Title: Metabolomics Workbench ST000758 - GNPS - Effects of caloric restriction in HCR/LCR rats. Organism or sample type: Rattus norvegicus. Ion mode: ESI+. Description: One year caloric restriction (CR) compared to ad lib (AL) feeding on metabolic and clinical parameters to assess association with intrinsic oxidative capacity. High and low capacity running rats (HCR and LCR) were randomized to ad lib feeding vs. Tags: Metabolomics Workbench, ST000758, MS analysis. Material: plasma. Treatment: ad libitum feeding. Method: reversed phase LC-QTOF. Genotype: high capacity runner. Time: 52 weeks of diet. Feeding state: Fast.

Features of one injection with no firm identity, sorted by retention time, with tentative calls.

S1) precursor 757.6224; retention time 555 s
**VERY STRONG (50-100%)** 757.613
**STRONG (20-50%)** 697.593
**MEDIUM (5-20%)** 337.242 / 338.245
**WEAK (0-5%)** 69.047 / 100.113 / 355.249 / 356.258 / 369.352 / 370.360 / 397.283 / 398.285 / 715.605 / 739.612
Mass differences fit H2O to 739.612. Tentative formulas, best first: C43H86N2O6P+ (91% of fragment height). Top candidate: [M+H]+ of C43H85N2O6P. Under C43H86N2O6P+: fragment formulas: 739.612 C43H84N2O5P+, 715.605 C42H84O6P+, 697.593 C42H82O5P+, 369.352 C27H45+, 338.245 C16H37NO4P+, 100.113 C6H14N+.

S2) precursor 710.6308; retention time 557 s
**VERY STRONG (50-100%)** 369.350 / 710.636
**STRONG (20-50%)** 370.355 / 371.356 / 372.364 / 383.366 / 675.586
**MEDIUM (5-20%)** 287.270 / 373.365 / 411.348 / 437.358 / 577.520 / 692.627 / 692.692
No confident match or formula.

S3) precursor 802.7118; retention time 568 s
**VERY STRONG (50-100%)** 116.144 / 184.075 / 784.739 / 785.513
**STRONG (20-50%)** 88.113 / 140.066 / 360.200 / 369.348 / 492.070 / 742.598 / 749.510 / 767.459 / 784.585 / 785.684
Fragments with one fitting formula: 116.144 C7H18N+.

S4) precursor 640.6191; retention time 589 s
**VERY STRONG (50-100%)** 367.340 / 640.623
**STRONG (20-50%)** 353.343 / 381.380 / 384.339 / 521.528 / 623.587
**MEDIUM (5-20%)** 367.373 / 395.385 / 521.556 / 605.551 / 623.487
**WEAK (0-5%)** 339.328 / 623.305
Tentative composition C40H82NO4+. A better scan would help confirm this.

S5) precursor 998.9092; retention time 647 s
**VERY STRONG (50-100%)** 998.909 [C64H120NO6+ precursor]
**MEDIUM (5-20%)** 88.113 / 350.339
**WEAK (0-5%)** 369.353 [C27H45+] / 370.345 / 429.371 [C29H49O2+] / 601.516 / 666.614 / 980.947 / 981.697 / 981.743
Tentative composition C64H120NO6+. Confidence 0.72.

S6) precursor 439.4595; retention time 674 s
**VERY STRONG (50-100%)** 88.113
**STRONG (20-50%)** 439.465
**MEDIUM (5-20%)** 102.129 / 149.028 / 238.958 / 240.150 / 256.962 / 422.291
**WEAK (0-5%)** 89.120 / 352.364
Fragments with one fitting formula: 102.129 C6H16N+, 88.113 C5H14N+.

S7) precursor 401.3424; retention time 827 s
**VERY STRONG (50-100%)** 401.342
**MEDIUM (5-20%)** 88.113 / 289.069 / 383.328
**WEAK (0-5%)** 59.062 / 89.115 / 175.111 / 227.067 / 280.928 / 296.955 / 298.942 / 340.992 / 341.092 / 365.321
Tentative composition C27H45O2+.

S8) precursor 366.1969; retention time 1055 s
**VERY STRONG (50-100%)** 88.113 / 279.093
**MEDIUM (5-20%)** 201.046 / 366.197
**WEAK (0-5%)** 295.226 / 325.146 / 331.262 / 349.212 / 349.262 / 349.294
Fragments with one fitting formula: 88.113 C5H14N+. Tentative formulas, best first: C25H24N3+ (58% of fragment height).

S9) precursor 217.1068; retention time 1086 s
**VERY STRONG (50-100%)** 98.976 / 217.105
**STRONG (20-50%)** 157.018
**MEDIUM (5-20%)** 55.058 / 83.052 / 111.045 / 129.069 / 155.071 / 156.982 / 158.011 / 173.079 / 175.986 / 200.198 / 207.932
Fragments with one fitting formula: 155.071 C8H11O3+.
